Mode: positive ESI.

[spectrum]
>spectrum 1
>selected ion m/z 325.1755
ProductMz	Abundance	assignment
83.087	402
105.004	169
109.063	185
113.059	325
122.058	233
126.090	1482
127.095	382
136.074	3105
137.076	414
142.082	205
149.047	197
163.093	269
164.029	257
164.070	10000	C9H10NO2+
165.073	1257
166.049	221
178.124	301
182.082	8164	C9H12NO3+
183.084	1543
194.116	193
222.114	775
224.127	386
237.126	390
238.108	209
248.090	354
249.124	273
250.108	2001
262.106	297
264.120	594
267.133	1527	C13H19N2O4+ (C3H6O lost)
274.107	739
291.115	205
292.090	193
292.119	1101
293.130	161
321.165	169
Interpretation: The ion is C16H25N2O5+. A better scan would help confirm this. Confidence 0.94. Observed at 2.8 min.

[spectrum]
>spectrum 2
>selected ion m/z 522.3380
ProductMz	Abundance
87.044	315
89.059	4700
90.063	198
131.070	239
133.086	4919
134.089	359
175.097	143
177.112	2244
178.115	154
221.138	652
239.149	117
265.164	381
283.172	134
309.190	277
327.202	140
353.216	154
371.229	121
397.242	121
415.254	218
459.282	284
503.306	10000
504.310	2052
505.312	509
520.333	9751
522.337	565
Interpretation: Small ions: 133.086 C6H13O3+, 89.059 C4H9O2+. Observed at 2.8 min.

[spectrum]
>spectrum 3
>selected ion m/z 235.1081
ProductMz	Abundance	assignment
81.070	349	C6H9+
113.944	387
118.064	232
130.065	439	C9H8N+
132.069	361
135.044	452	C8H7O2+
138.021	361
144.094	658
145.074	594
147.093	761
152.084	349
161.064	387
161.104	477
173.067	477
173.092	516
180.064	387
185.871	335
189.077	245
189.099	1510
190.075	284
191.082	6191	C10H11N2O2+ (C2H4O lost)
192.083	1290
217.095	2825
218.104	1161	C12H14N2O2+•
229.078	335
235.108	10000	precursor
Interpretation: [M+H]+ of C12H14N2O3; best candidate, uncertain: 4-(2-hydroxyethyl)-6,7-dimethyl-1H-quinoxaline-2,3-dione, Cc1cc2[nH]c(=O)c(=O)n(CCO)c2cc1C. A better scan would help confirm this. Confidence 0.53. Observed at 2.8 min.
Structure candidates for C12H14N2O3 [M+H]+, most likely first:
  4-(2-hydroxyethyl)-6,7-dimethyl-1H-quinoxaline-2,3-dione, Cc1cc2[nH]c(=O)c(=O)n(CCO)c2cc1C (0.53)
  none of these (0.47)

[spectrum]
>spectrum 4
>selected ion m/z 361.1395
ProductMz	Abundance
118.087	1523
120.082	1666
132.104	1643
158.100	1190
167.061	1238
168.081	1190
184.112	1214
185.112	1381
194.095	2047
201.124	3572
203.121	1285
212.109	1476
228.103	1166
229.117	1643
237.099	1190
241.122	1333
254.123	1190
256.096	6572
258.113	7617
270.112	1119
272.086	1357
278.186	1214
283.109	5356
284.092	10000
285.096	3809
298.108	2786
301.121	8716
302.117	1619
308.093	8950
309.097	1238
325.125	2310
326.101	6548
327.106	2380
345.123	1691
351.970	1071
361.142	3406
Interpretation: Best ion formula, uncertain: C18H21N2O6+. Observed at 2.8 min.

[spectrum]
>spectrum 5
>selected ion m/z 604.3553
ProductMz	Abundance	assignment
87.043	920	C4H7O2+
89.060	3218	C4H9O2+
99.044	911	C5H7O2+
109.062	375
133.050	411	C5H9O4+
133.085	2825	C6H13O3+
143.072	411
155.069	1019	C8H11O3+
156.075	474
157.087	375
177.108	474
213.118	768
215.137	357
216.080	393
221.137	465	C10H21O5+
248.156	456
266.107	375
287.147	411
288.171	367
297.092	367
305.161	447
325.893	384
367.200	420
393.210	670
462.261	420
491.162	438
500.271	367
525.129	474
587.328	9976	C26H51O14+ (NH3 lost)
588.240	438
588.331	2440
591.358	438
601.254	509
601.302	367
602.230	375
604.351	10000	precursor
Interpretation: Ion C26H54NO14+, likely [M+NH4]+ of C26H50O14; structure open. Confidence 0.87. Observed at 2.8 min.
Structure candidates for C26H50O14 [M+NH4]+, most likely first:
  OCCOCCOCCOCCOCCOC1COC2C(OCCOCCOCCOCCOCCO)COC12 (in silico) (0.10)
  O=C(CCCCC(=O)OCCOCCOCCOCCOCCO)OCCOCCOCCOCCOCCO (in silico) (0.04)
  none of these (0.86)

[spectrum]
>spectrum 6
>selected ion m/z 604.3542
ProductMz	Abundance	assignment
85.028	286
87.043	1460	C4H7O2+
89.059	1741	C4H9O2+
99.044	629	C5H7O2+
105.068	275
111.043	634	C6H7O2+
129.056	390
131.070	275
133.085	2598	C6H13O3+
155.070	1034	C8H11O3+
158.061	229
173.083	468
175.096	348	C8H15O4+
177.111	982
186.090	359
192.069	317
199.100	291
221.143	296
261.131	239
305.156	473
347.171	239
349.182	369
356.662	280
360.152	244
391.161	229
529.113	244
544.237	280
545.347	265
554.201	249
573.344	291
587.327	7451	C26H51O14+ (NH3 lost)
588.329	2571
589.334	473
601.287	255
602.257	385
604.352	10000	precursor
Interpretation: Best ion formula, uncertain: C26H54NO14+. A better scan would help confirm this. Confidence 0.82. Observed at 2.8 min.

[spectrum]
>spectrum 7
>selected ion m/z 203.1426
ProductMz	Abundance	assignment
81.067	357
104.056	571
104.998	194
105.070	306
119.086	4729	C9H11+ (C5H8O lost)
120.089	561
131.080	285
133.005	235
140.069	306
144.091	999
145.044	347
145.093	500
156.995	438
157.071	235
157.097	326
158.054	285
158.078	612
159.117	10000	C12H15+ (C2H4O lost)
160.124	367
161.124	224
167.081	326
172.137	306
173.093	245
174.068	296
175.146	1254
177.163	194
179.019	204
179.049	489
180.073	316
181.991	173
184.080	173
185.105	194
185.140	204
189.003	347
203.143	3669	precursor
Interpretation: The ion is C14H19O+. A better scan would help confirm this. Confidence 0.92. Observed at 2.9 min.

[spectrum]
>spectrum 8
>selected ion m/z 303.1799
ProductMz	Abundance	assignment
97.063	411
105.072	359
107.086	302
109.100	161
115.075	5342	C6H11O2+
116.078	376
119.085	2522	C9H11+
121.102	559
123.077	152
133.097	196
135.119	165
136.078	278
138.025	154
144.094	263
145.101	280
159.117	4612	C12H15+
160.120	937
161.130	643
162.136	157
163.110	639
163.146	150
175.147	374
179.103	241
185.131	193
189.128	322
203.143	10000	C14H19O+
204.147	1183
221.153	3552	C14H21O2+ (CH6O4 lost)
222.158	967
231.138	520	C15H19O2+ (H8O4 lost)
232.139	211
239.164	344
249.148	572	C15H21O3+ (3 H2O lost)
267.160	922
268.158	183
301.126	185
Interpretation: Ion C15H27O6+, likely [M+H]+ of C15H26O6; structure open. Confidence 0.73. Observed at 2.9 min.

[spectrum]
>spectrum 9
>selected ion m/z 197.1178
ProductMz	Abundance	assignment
93.067	349
105.068	582
107.086	1703	C8H11+ (C3H6O3 lost)
121.063	757
126.102	233
131.091	291
133.099	1995
135.117	1761	C10H15+ (CH2O3 lost)
136.121	408
137.095	626	C9H13O+ (C2H4O2 lost)
158.073	480
161.095	2169	C11H13O+ (2 H2O lost)
162.096	495
166.086	378
169.076	262
178.083	349
179.106	5938	C11H15O2+ (H2O lost)
180.108	873
197.116	10000	precursor
Interpretation: Ion C11H17O3+, likely [M+H]+ of C11H16O3; structure open. A better scan would help confirm this. Confidence 0.84. Observed at 2.9 min.
Structure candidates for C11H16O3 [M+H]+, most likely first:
  Loliolide, CC1(C)CC(O)CC2(C)OC(=O)C=C12 (0.39)
  none of these (0.61)

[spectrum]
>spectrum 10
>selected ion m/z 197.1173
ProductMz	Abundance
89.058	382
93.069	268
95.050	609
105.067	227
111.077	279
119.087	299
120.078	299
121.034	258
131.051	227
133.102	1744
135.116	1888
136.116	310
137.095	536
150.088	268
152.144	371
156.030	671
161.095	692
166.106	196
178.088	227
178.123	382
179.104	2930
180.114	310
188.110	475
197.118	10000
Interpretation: Ion C11H17O3+, likely [M+H]+ of C11H16O3; structure open. Observed at 2.9 min.

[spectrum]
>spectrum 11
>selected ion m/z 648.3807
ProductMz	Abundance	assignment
87.046	569
89.058	1266
111.046	206
116.068	191
125.058	349
133.085	1758	C6H13O3+
155.070	228
157.084	275
175.095	169
177.112	844	C8H17O4+
199.090	180
239.147	238
261.129	172
265.166	183
273.126	242
277.098	183
287.146	195
305.163	235
309.190	257	C14H29O7+
318.143	191
321.134	272
349.189	327
505.815	191
515.250	206
547.330	220
587.324	268
631.283	180
631.354	6357	C28H55O15+ (NH3 lost)
632.355	1959
633.358	437
635.373	338
645.254	217
645.300	187
646.254	224
646.289	238
648.380	10000	precursor
Interpretation: Ion C28H58NO15+, likely [M+NH4]+ of C28H54O15; structure open. Confidence 0.90. Observed at 2.9 min.
Structure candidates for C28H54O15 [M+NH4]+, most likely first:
  OCCOCCOCCOCCOCCOCCOC1COC2C(OCCOCCOCCOCCOCCO)COC12 (in silico) (0.08)
  O=C(O)CCCCC(=O)OCCOCCOCCOCCOCCOCCOCCOCCOCCOCCOCCO (0.05)
  none of these (0.87)

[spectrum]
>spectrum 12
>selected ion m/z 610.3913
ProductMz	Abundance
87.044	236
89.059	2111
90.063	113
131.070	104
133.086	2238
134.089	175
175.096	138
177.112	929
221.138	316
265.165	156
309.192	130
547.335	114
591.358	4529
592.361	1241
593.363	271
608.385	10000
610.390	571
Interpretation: Small ions: 133.086 C6H13O3+, 89.059 C4H9O2+. Observed at 3.0 min.

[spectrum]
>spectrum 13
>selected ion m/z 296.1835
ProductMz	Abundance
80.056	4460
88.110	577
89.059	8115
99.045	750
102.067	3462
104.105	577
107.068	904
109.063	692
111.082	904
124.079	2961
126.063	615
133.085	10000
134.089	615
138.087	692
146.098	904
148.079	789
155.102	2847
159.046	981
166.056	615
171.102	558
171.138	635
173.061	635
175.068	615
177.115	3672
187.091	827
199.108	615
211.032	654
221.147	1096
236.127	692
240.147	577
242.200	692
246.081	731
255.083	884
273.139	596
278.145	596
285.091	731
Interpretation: Small ions: 171.138 C10H19O2+, 171.102 C9H15O3+, 89.059 C4H9O2+. Observed at 3.0 min.

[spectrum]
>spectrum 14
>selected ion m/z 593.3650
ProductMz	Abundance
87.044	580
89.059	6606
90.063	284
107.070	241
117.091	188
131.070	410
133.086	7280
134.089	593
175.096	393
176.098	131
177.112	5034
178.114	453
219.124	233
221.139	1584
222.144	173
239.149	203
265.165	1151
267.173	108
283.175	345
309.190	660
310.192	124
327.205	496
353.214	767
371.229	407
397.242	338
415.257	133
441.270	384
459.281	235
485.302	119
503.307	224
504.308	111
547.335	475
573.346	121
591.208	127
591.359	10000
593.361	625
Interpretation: Small ions: 133.086 C6H13O3+, 89.059 C4H9O2+, 87.044 C4H7O2+. Observed at 3.0 min.

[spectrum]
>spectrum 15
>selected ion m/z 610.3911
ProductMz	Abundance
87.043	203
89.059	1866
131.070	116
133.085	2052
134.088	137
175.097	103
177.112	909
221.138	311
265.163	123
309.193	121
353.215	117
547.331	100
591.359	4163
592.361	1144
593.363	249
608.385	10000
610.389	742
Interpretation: Small ions: 133.085 C6H13O3+, 89.059 C4H9O2+. Observed at 3.0 min.

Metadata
Species: Homo sapiens
Instrument: maXis
Study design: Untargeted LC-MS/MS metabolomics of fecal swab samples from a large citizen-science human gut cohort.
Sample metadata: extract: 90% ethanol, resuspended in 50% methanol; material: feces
Title: AmericanGut3K dataset
MassIVE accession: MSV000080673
